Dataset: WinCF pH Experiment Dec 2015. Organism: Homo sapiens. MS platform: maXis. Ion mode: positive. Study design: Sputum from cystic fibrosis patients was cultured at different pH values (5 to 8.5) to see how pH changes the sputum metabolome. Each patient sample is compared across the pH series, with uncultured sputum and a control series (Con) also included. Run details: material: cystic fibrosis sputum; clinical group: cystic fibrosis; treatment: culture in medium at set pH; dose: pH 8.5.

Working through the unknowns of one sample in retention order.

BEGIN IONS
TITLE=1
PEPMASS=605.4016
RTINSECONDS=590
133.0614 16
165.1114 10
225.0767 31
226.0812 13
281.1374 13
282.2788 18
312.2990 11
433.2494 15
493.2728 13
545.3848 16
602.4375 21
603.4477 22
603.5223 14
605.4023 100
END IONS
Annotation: Precursor loses C2H4O2 to 545.3848. Ion formula probably C33H58NaO8+. This ion alone may not settle the call.

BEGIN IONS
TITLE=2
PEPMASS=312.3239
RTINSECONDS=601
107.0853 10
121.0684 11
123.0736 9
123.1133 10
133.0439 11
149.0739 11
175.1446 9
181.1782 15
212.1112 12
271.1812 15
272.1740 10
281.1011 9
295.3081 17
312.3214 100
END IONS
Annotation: Fragments with one fitting formula: 107.0853 C8H11+.

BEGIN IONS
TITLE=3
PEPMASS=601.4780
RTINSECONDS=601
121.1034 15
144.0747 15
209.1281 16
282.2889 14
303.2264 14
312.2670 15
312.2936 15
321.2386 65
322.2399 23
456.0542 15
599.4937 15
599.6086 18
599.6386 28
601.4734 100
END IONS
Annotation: Not annotated.
